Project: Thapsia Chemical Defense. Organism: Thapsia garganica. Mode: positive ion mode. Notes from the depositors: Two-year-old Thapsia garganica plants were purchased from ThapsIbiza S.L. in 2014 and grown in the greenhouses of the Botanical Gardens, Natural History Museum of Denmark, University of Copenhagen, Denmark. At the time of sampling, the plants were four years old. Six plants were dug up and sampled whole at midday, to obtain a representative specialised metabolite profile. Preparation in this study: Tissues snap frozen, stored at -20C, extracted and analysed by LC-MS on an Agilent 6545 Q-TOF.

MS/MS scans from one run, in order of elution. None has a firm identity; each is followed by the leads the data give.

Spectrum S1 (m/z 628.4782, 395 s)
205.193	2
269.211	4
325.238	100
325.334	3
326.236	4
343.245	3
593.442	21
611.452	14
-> Tentative composition C35H66NO8+. Confidence 0.66.
Peaks: m/z 611.452 C35H63O8+ (loss of NH3); m/z 593.442 C35H61O7+ (loss of H2O + NH3); m/z 325.238 C19H33O4+

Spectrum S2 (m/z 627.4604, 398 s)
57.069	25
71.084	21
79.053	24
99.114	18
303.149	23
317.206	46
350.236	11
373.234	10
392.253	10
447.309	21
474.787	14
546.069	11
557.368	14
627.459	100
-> Low-mass fragments fit 71.084 C5H11+, 57.069 C4H9+. Formula: undetermined. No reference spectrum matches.

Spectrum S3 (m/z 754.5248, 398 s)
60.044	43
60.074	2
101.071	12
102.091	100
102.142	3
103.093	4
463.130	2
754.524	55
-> Low-mass fragments fit 101.071 C4H9N2O+, 60.044 C2H6NO+. Formula: undetermined. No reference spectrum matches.

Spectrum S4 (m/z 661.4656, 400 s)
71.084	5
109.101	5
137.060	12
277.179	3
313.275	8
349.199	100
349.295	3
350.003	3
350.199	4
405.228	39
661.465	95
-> [M+Na]+ of C37H66O8; a weak lead is CCCCCC(O)C=CC1C(O)CC(O)C1CC=CCC(=O)OC(CO)COC(=O)CCCCCCCCCCCCC(C)C or something close to it. Confidence 0.51.
Peaks: m/z 661.465 C37H66NaO8+ (precursor); m/z 137.060 C8H9O2+; m/z 109.101 C8H13+
Possible structures for C37H66O8 [M+Na]+ (probability): 16% CCCCCC(O)C=CC1C(O)CC(O)C1CC=CCC(=O)OCC(O)COC(=O)CCCCCCCCCCCCC(C)C; 9% CCCCCCCCCCCCCCCC(=O)OCC(O)COC(=O)CC=CCC1C(O)CC(O)C1C=CC(O)CCCCC; 3% CCCCCC(O)C=CC1C(O)CC(O)C1CC=CCC(=O)OC(CO)COC(=O)CCCCCCCCCCCCC(C)C; 3% CCCCCCCCCCCCCCCC(=O)OCC(CO)OC(=O)CC=CCC1C(O)CC(O)C1C=CC(O)CCCCC; 69% other

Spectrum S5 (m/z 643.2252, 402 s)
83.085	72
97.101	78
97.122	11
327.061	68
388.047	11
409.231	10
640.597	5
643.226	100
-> Low-mass fragments fit 97.101 C7H13+, 83.085 C6H11+. Formula: undetermined. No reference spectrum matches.

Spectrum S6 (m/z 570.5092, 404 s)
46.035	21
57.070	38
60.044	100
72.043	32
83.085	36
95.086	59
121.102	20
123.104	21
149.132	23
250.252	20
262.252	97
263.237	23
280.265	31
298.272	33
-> Tentative composition C34H68NO5+. Confidence 0.80.
Peaks: m/z 298.272 C18H36NO2+; m/z 263.237 C18H31O+; m/z 262.252 C18H32N+; m/z 250.252 C17H32N+; m/z 149.132 C11H17+; m/z 121.102 C9H13+; m/z 95.086 C7H11+; m/z 83.085 C6H11+; m/z 57.070 C4H9+

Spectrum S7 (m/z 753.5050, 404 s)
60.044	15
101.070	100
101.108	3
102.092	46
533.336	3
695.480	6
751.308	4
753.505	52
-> Low-mass fragments fit 102.092 C5H12NO+, 101.070 C4H9N2O+, 60.044 C2H6NO+. Formula: undetermined. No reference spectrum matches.

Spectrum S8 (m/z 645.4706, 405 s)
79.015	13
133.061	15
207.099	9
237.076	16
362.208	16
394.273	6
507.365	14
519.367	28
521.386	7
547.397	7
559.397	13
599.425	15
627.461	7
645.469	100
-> Ion C37H66NaO7+, likely [M+Na]+ of C37H66O7; structure open. This scan alone may not settle the call. Confidence 0.85.
Peaks: m/z 645.469 C37H66NaO7+ (precursor); m/z 627.461 C37H64NaO6+ (loss of H2O); m/z 599.425 C35H60NaO6+ (loss of C2H6O); m/z 237.076 C12H13O5+; m/z 207.099 C10H16NaO3+; m/z 133.061 C7H10NaO+; m/z 79.015 C3H4NaO+

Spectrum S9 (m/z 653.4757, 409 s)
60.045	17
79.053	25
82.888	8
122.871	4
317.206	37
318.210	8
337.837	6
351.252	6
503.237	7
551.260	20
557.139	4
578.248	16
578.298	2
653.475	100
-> Tentative composition C39H66NaO6+. This scan alone may not settle the call.

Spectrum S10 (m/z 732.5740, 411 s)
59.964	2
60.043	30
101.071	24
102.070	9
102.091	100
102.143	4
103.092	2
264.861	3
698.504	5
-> Low-mass fragments fit 101.071 C4H9N2O+, 60.043 C2H6NO+. Formula: undetermined. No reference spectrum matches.

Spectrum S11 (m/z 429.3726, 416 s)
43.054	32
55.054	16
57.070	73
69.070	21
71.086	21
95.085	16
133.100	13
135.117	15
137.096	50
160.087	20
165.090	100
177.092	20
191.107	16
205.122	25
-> Ion C29H49O2+, likely [M+H]+ of C29H48O2; structure open. Class: Prenol lipids. Confidence 0.82.
Peaks: m/z 205.122 C13H17O2+; m/z 191.107 C12H15O2+; m/z 165.090 C10H13O2+; m/z 160.087 C11H12O+•; m/z 137.096 C9H13O+; m/z 135.117 C10H15+; m/z 133.100 C10H13+; m/z 95.085 C7H11+; m/z 71.086 C5H11+; m/z 69.070 C5H9+; m/z 57.070 C4H9+; m/z 55.054 C4H7+; m/z 43.054 C3H7+
Possible structures for C29H48O2 [M+H]+ (probability): 30% Cc1c(C)c2c(c(C)c1O)CCC(C)(C=CCC(C)CCCC(C)CCCC(C)C)O2; 4% C=C(C)C(CCC(C)CCCC(C)C)CCC1(C)CCc2c(C)c(O)c(C)c(C)c2O1; 66% other

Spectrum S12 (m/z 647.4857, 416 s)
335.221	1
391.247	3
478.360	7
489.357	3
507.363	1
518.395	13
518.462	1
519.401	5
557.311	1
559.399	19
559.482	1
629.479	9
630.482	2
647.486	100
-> Tentative composition C37H68NaO7+. Another ion of the same compound would help confirm this. Confidence 0.70.
Peaks: m/z 647.486 C37H68NaO7+ (precursor); m/z 559.399 C32H56NaO6+ (loss of C5H12O); m/z 489.357 C28H50NaO5+; m/z 391.247 C21H36NaO5+; m/z 335.221 C20H31O4+

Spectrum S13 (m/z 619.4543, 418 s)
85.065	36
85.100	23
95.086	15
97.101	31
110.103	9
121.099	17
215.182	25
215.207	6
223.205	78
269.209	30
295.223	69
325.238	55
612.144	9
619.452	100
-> Tentative composition C35H64NaO7+. This scan alone may not settle the call. Confidence 0.83.
Peaks: m/z 619.452 C35H64NaO7+ (precursor); m/z 325.238 C19H33O4+; m/z 295.223 C16H32NaO3+; m/z 223.205 C15H27O+; m/z 97.101 C7H13+; m/z 95.086 C7H11+; m/z 85.065 C5H9O+

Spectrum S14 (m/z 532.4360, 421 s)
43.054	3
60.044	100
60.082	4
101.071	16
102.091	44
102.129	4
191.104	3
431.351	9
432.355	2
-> Low-mass fragments fit 101.071 C4H9N2O+, 60.044 C2H6NO+. Formula: undetermined. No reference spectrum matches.

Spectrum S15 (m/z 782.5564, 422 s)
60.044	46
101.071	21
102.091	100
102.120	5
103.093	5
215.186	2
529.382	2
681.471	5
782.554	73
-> Low-mass fragments fit 101.071 C4H9N2O+, 60.044 C2H6NO+. Formula: undetermined. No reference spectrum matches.

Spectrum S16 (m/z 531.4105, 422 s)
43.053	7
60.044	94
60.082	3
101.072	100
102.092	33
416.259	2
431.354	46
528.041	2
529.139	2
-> Low-mass fragments fit 102.092 C5H12NO+, 101.072 C4H9N2O+, 60.044 C2H6NO+, 43.053 C3H7+. Formula: undetermined. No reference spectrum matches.

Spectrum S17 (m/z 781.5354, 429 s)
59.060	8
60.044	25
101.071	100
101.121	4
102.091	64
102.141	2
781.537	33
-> Low-mass fragments fit 101.071 C4H9N2O+, 60.044 C2H6NO+, 59.060 C2H7N2+. Formula: undetermined. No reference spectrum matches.

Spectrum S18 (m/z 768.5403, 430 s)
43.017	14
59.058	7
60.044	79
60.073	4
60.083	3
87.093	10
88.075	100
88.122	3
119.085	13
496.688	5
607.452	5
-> Low-mass fragments fit 119.085 C9H11+, 88.075 C4H10NO+, 60.044 C2H6NO+, 43.017 C2H3O+. Formula: undetermined. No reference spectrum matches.

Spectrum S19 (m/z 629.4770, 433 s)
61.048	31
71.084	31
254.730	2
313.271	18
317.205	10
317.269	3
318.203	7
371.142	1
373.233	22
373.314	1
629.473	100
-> Tentative composition C37H66NaO6+.
Peaks: m/z 629.473 C37H66NaO6+ (precursor); m/z 373.233 C21H34NaO4+; m/z 317.269 C18H37O4+; m/z 313.271 C19H37O3+; m/z 71.084 C5H11+

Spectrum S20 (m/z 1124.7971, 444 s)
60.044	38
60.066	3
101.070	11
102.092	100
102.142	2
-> Low-mass fragments fit 102.092 C5H12NO+, 101.070 C4H9N2O+, 60.044 C2H6NO+. Formula: undetermined. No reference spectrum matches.

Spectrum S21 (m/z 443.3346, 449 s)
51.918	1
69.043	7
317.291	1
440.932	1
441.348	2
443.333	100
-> Tentative composition C23H48NaO6+. This scan alone may not settle the call.

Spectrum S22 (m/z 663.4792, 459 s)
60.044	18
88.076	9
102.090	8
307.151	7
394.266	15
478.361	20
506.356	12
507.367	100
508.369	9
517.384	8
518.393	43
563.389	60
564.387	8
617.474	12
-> Tentative composition C37H68NaO8+. Confidence 0.54.
Peaks: m/z 617.474 C36H66NaO6+ (loss of CH2O2); m/z 563.389 C31H56NaO7+; m/z 517.384 C30H54NaO5+; m/z 307.151 C15H24NaO5+
Possible structures for C37H68O8 [M+Na]+ (probability): 12% 6,16,22,32-tetrahydroxyheptatriacontane-8,14,24,30-tetrone, CCCCCC(O)CC(=O)CCCCCC(=O)CC(O)CCCCCC(O)CC(=O)CCCCCC(=O)CC(O)CCCCC; 88% other

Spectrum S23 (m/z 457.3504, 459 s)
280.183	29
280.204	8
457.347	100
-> Tentative composition C24H50NaO6+. This scan alone may not settle the call.

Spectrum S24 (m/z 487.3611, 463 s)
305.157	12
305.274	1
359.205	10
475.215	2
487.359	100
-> Ion C25H52NaO7+, likely [M+Na]+ of C25H52O7; structure open. This scan alone may not settle the call. Confidence 0.74.
Peaks: m/z 487.359 C25H52NaO7+ (precursor); m/z 359.205 C16H32NaO7+; m/z 305.157 C12H26NaO7+
Possible structures for C25H52O7 [M+Na]+ (probability): 39% CCCCCCCCCCCCCOCCOCCOCCOCCOCCOCCO; 3% CC(C)CCCCCCCCCCOCCOCCOCCOCCOCCOCCO; 58% other

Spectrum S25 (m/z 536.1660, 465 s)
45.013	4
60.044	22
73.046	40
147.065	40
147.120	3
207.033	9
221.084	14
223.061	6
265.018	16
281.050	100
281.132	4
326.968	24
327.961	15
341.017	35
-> Reads as siloxane background ion. Confidence 0.95.

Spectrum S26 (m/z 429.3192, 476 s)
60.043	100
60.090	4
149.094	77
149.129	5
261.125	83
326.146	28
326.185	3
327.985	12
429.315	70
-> Tentative composition C22H46NaO6+. This scan alone may not settle the call. Some main peaks are unassigned, so the spectrum may be mixed.

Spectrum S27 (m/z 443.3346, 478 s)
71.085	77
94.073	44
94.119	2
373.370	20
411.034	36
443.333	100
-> Tentative composition C23H48NaO6+. This scan alone may not settle the call.

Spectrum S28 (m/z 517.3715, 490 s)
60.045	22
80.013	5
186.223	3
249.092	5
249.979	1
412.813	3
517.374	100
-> Low-mass fragments fit 80.013 C4H2NO+, 60.045 C2H6NO+. Formula: undetermined. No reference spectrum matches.

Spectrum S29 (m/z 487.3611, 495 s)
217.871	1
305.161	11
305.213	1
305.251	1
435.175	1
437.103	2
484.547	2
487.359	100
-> Tentative composition C25H52NaO7+. This scan alone may not settle the call.
